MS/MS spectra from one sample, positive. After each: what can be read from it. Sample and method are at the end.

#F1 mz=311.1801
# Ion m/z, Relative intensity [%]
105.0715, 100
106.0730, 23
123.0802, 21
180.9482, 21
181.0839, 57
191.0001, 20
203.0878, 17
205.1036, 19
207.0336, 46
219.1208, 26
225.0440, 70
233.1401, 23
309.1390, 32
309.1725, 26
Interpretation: No confident formula. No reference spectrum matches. Elutes at 5.6 min.

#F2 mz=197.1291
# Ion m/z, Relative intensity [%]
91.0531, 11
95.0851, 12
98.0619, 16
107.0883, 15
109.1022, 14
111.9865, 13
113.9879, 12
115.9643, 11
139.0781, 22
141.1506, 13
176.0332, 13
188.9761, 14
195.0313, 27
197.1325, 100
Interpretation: By mass alone: 109.1022 C8H13+, 95.0851 C7H11+. No confident formula. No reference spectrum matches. Elutes at 5.6 min.

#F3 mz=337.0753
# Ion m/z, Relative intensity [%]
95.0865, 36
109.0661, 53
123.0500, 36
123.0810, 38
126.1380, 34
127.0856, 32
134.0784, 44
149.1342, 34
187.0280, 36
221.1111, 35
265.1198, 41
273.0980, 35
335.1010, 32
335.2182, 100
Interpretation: By mass alone: 123.0810 C8H11O+, 95.0865 C7H11+. No confident formula. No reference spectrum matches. Elutes at 5.6 min.

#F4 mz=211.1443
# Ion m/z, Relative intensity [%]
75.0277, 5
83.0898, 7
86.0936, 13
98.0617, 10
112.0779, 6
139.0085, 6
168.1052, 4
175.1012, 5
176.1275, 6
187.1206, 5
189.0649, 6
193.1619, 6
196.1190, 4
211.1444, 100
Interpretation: Best ion formula, uncertain: C11H19N2O2+. Elutes at 5.7 min.

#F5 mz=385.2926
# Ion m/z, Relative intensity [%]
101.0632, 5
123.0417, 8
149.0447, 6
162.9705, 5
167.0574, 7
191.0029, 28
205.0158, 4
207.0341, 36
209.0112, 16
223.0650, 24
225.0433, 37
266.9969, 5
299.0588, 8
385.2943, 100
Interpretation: Likely siloxane background ion. Elutes at 5.8 min.

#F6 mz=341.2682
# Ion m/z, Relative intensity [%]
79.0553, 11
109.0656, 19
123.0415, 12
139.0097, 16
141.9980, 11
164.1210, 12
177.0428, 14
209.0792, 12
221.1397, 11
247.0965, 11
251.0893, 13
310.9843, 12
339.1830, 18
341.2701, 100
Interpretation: By mass alone: 109.0656 C7H9O+, 79.0553 C6H7+. No confident formula. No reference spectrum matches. Elutes at 5.8 min.

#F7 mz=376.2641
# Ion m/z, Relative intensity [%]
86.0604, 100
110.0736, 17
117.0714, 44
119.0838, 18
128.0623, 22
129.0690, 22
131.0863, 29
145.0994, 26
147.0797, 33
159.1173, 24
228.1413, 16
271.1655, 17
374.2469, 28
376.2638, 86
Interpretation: Ion formula C26H34NO+; adduct and structure open. This scan alone may not settle the call. Elutes at 6.0 min.

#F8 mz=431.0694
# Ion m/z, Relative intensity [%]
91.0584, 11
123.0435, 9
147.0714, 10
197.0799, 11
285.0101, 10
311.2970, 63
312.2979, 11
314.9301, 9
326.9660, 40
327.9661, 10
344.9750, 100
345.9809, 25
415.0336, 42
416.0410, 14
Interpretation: Precursor loses C6H10O4 to 285.0101. No confident formula. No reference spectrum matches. Elutes at 6.0 min.

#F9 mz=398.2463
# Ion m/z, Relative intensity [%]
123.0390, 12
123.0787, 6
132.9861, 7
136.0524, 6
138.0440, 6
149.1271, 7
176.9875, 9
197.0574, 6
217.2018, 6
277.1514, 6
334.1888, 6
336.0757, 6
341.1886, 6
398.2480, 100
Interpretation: Best ion formula, uncertain: C26H33NNaO+. This ion alone may not settle the call. Elutes at 6.1 min.

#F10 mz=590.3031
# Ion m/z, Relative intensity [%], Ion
98.1044, 4, 
123.1159, 6, 
137.0535, 5, 
189.0430, 4, 
193.0870, 4, 
221.1013, 3, 
221.1225, 3, 
311.1666, 5, 
311.2960, 100, C20H39O2+
312.2993, 28, 
510.3486, 38, C25H52NO7S+
511.3496, 21, C25H51O10+
587.3400, 5, 
590.3016, 15, C25H52NO10S2+ (precursor)
Interpretation: Best ion formula, uncertain: C25H52NO10S2+. Elutes at 6.1 min.
Chance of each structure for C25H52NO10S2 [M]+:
  CCCCCCCCCCCCCCCCCC(=O)OCC[N+](C)(CCOS(=O)(=O)O)CCOS(=O)(=O)O (in silico), p=0.16
  other, p=0.84

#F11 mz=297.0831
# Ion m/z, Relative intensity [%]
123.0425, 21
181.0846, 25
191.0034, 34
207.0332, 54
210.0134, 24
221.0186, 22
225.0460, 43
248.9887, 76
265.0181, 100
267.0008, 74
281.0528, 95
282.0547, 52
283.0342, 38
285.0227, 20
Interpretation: Best ion formula, uncertain: C12H13F3N2NaO2+. This scan alone may not settle the call. Some main peaks are unassigned, so the spectrum may be mixed. Elutes at 6.2 min.

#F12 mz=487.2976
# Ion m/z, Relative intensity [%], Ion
97.0639, 4, 
123.0833, 4, 
211.0939, 3, 
263.0491, 48, 
264.0540, 11, 
319.1100, 22, C17H20O4P+
320.1093, 8, 
375.1732, 100, C21H28O4P+
376.1764, 26, 
431.2383, 66, 
432.2408, 31, 
485.1211, 5, 
485.2346, 6, 
487.2990, 17, C29H44O4P+ (precursor)
Interpretation: C29H44O4P+; most likely C29H43O4P as [M+H]+. No structure assigned. This scan alone may not settle the call. Elutes at 6.2 min.
Chance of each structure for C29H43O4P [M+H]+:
  CC(C)(C)c1cc2c(c(C(C)(C)C)c1)OP(=O)(O)Oc1c(cc(C(C)(C)C)cc1C(C)(C)C)C2, p=0.43
  other, p=0.57

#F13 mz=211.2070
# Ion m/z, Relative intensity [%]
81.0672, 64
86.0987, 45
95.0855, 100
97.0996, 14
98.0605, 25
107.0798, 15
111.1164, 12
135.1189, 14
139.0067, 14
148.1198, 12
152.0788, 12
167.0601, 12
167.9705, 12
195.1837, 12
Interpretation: Ion formula C14H27O+; adduct and structure open. This scan alone may not settle the call. Elutes at 6.2 min.

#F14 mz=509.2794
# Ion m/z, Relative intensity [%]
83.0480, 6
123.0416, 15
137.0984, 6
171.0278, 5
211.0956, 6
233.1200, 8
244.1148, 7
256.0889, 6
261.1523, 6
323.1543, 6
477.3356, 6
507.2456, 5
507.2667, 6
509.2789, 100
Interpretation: Best ion formula, uncertain: C29H43NaO4P+. This ion alone may not settle the call. Elutes at 6.2 min.

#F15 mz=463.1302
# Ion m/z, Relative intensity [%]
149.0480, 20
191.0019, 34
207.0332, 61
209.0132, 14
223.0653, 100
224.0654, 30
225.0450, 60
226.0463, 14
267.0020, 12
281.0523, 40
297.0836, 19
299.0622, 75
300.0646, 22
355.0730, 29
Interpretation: No confident formula. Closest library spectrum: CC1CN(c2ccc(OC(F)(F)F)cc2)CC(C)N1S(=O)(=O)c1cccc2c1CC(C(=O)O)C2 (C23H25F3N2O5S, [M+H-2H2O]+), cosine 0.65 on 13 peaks; too weak to name it. Elutes at 6.2 min.

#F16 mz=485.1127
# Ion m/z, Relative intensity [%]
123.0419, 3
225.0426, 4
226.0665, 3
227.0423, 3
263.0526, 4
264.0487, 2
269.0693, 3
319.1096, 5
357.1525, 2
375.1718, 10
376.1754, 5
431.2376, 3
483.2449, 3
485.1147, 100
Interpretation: Best ion formula, uncertain: C23H21F3N2NaO3S+. This ion alone may not settle the call. Elutes at 6.2 min.

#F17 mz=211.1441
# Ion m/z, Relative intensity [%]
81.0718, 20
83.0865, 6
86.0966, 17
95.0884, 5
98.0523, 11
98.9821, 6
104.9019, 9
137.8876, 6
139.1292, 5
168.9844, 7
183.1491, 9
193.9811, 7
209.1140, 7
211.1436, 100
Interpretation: Best ion formula, uncertain: C11H19N2O2+. Elutes at 6.2 min.

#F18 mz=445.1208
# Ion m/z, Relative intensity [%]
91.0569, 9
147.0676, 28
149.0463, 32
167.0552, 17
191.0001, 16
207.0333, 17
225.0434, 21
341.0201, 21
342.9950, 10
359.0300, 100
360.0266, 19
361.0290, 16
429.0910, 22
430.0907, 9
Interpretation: Best ion formula, uncertain: C23H20F3N2O2S+. This ion alone may not settle the call. Elutes at 6.3 min.

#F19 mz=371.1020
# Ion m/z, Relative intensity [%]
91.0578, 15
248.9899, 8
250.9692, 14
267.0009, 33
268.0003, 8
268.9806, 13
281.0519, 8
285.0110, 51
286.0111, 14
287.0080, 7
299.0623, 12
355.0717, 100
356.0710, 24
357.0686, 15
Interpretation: Likely siloxane background ion. Elutes at 6.3 min.

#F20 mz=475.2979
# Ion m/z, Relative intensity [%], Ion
86.0943, 3, 
147.1163, 5, C11H15+
153.0702, 4, 
175.0162, 7, C6H8O4P+
233.0373, 3, 
251.0471, 100, C12H12O4P+
252.0514, 5, 
307.1091, 31, C16H20O4P+
308.1079, 3, 
363.1746, 76, C20H28O4P+
364.1747, 21, 
419.2381, 42, 
420.2440, 9, 
473.2324, 3, 
Interpretation: C28H44O4P+; most likely C28H43O4P as [M+H]+. No structure assigned. Class: Organic phosphoric acids and derivatives. Elutes at 6.5 min.
Chance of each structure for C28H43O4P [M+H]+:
  bis(2,4-ditert-butylphenyl) hydrogen phosphate, CC(C)(C)c1ccc(OP(=O)(O)Oc2ccc(C(C)(C)C)cc2C(C)(C)C)c(C(C)(C)C)c1, p=0.30
  bis(2,6-ditert-butylphenyl) hydrogen phosphate, CC(C)(C)c1cccc(C(C)(C)C)c1OP(=O)(O)Oc1c(C(C)(C)C)cccc1C(C)(C)C, p=0.07
  CC(C)(C)CC(C)(C)c1ccc(OP(=O)(O)Oc2ccc(C(C)(C)CC(C)(C)C)cc2)cc1, p=0.04
  bis(3,5-ditert-butylphenyl) hydrogen phosphate, CC(C)(C)c1cc(OP(=O)(O)Oc2cc(C(C)(C)C)cc(C(C)(C)C)c2)cc(C(C)(C)C)c1, p=0.03
  other, p=0.56

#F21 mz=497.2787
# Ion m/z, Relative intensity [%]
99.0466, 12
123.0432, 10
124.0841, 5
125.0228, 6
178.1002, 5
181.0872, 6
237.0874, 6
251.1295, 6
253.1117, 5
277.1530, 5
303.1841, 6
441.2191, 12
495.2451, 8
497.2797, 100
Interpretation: Best ion formula, uncertain: C28H43NaO4P+. This ion alone may not settle the call. Elutes at 6.5 min.

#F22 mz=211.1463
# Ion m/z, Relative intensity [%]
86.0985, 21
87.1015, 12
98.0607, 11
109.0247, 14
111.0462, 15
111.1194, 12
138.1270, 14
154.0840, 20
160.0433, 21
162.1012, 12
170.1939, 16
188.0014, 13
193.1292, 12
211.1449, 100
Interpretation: By mass alone: 98.0607 C5H8NO+. No confident formula. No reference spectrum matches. Elutes at 6.5 min.

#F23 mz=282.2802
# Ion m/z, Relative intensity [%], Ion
81.0706, 21, C6H9+
83.0868, 16, 
93.0700, 9, C7H9+
95.0863, 21, C7H11+
97.1024, 12, C7H13+
100.0741, 12, 
111.1180, 12, C8H15+
114.0908, 11, C6H12NO+
121.1013, 10, C9H13+
128.1111, 10, 
135.1175, 11, C10H15+
247.2440, 42, C18H31+
265.2538, 32, C18H33O+
282.2809, 100, C18H36NO+ (precursor)
Interpretation: C18H36NO+; most likely C18H35NO as [M+H]+. No structure assigned. Elutes at 6.5 min.

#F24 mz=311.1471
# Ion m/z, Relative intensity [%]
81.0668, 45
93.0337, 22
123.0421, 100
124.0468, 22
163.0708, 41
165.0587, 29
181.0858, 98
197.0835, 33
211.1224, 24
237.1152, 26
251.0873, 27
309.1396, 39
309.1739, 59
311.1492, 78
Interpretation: Best ion formula, uncertain: C14H24NaO6+. Elutes at 6.6 min.

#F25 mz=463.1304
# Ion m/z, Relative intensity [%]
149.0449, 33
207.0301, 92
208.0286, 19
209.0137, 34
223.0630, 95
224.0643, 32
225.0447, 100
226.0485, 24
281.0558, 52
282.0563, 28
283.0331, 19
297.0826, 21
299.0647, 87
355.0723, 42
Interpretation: Best ion formula, uncertain: C23H22F3N2O3S+. Elutes at 6.7 min.

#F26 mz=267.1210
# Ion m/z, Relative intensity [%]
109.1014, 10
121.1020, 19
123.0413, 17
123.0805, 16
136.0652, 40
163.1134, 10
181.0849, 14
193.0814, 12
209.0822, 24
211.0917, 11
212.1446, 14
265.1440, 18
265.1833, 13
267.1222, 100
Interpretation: Best ion formula, uncertain: C12H20NaO5+. The call may need more than this one scan. Elutes at 6.7 min.

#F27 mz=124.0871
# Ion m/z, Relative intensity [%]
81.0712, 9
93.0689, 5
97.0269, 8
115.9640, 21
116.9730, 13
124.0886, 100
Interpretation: Ion formula C6H10N3+; adduct and structure open. This scan alone may not settle the call. Elutes at 6.8 min.

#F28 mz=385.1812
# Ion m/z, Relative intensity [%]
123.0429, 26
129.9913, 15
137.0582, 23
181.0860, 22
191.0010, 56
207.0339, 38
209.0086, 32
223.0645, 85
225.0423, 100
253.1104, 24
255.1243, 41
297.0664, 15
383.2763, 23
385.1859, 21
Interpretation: Likely siloxane background ion. This scan alone may not settle the call. Elutes at 6.8 min.

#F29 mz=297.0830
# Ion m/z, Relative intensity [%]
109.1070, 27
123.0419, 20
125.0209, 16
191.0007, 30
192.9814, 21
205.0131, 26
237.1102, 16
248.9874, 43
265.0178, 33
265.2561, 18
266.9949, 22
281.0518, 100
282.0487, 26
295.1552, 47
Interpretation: Tentatively Fluzinamide, CNC(=O)N1CC(Oc2cccc(C(F)(F)F)c2)C1 (C12H13F3N2O2, [M+Na]+). Some main peaks are unassigned, so the spectrum may be mixed. Elutes at 6.9 min.

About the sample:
Sample origin: Eggerthella lenta
Instrument: maXis
Preparation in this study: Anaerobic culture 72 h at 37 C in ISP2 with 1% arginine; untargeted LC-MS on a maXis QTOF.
Run details: strain: 326I6NA; time: 72 h; setting: anaerobic, 37 C; method: maXis; medium: ISP2 with 1% arginine
Study: UCSF E lenta cultures of 30 isolates
